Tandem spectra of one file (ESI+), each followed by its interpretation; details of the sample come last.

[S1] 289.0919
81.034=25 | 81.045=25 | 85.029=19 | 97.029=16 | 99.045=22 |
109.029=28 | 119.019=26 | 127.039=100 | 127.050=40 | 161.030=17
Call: Precursor loses C6H10O5 to 127.039, C6H12O6 to 109.029. Small ions: 127.050 C5H7N2O2+, 127.039 C6H7O3+, 109.029 C6H5O2+, 99.045 C5H7O2+, 97.029 C5H5O2+, 85.029 C4H5O2+, 81.045 C4H5N2+. No formula scored well. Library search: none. CE 27.5.

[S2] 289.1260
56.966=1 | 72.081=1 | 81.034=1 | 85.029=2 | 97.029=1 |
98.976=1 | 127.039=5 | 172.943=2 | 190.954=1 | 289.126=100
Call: Small ions: 97.029 C5H5O2+, 85.029 C4H5O2+, 72.081 C4H10N+. No formula scored well. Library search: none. CE 27.5.

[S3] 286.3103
57.071=8 (C4H9+) | 58.066=1 (C3H8N+) | 70.066=2 (C4H8N+) | 71.086=4 (C5H11+) | 72.082=24 (C4H10N+) |
85.102=1 (C6H13+) | 88.076=2 (C4H10NO+) | 90.092=19 (C4H12NO+) | 230.248=2 (C14H32NO+ loss of C4H8) | 286.310=100 (precursor)
Call: Ion C18H40NO+, likely [M]+ of C18H40NO; structure open. Likely class: Organonitrogen compounds. CE 27.5.
Candidates for C18H40NO [M]+, with the chance of each: 48% 2-hydroxyethyl-dimethyl-tetradecylazanium, CCCCCCCCCCCCCC[N+](C)(C)CCO; 52% other

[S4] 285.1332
91.055=18 (C7H7+) | 105.070=20 (C8H9+) | 119.050=22 (C8H7O+) | 149.060=17 (C9H9O2+) | 153.055=100 (C8H9O3+) |
161.060=29 | 168.078=66 (C9H12O3+•) | 193.086=26 (C11H13O3+ loss of C3H8O3) | 196.073=63 (C10H12O4+•) | 211.097=45 (C11H15O4+ loss of C3H6O2)
Call: Ion C14H21O6+, likely [M+H]+ of C14H20O6; structure open. CE 27.5.

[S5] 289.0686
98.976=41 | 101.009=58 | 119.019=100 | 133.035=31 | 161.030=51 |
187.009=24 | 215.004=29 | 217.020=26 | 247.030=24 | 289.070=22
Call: No formula scored well. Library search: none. CE 27.5.

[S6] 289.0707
67.019=6 (C4H3O+) | 89.039=5 (C7H5+) | 117.034=7 (C8H5O+) | 135.044=12 (C8H7O2+) | 145.028=8 (C9H5O2+) |
153.018=100 (C7H5O4+) | 163.039=49 (C9H7O3+) | 171.029=11 (C7H7O5+) | 179.034=5 (C9H7O4+) | 289.070=59 (precursor)
Call: [M+H]+ of C15H12O6; probably Eriodictyol, O=C1CC(c2ccc(O)c(O)c2)Oc2cc(O)cc(O)c21 or a near isomer. Likely class: Linear 1,3-diarylpropanoids. CE 27.5.
Candidates for C15H12O6 [M+H]+, with the chance of each: 46% Eriodictyol, O=C1CC(c2ccc(O)c(O)c2)Oc2cc(O)cc(O)c21; 22% 2',3,4,4',6'-pentahydroxychalcone, O=C(C=Cc1ccc(O)c(O)c1)c1c(O)cc(O)cc1O; 32% other

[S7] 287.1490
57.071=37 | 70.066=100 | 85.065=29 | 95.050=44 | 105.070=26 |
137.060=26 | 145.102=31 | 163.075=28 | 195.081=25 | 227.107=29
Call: Small ions: 105.070 C8H9+, 95.050 C6H7O+, 85.065 C5H9O+. No formula scored well. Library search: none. CE 27.5.

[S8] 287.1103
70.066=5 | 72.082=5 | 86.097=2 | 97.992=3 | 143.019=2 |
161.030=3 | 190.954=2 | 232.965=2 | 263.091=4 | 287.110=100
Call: Small ions: 86.097 C5H12N+. Often a marker: 86.097 (leucine or isoleucine immonium); isomers are possible. No formula scored well. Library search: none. CE 27.5.

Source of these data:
Organism listed for the study: Platycodon grandiflorus
Acquired on: Q Exactive
Study: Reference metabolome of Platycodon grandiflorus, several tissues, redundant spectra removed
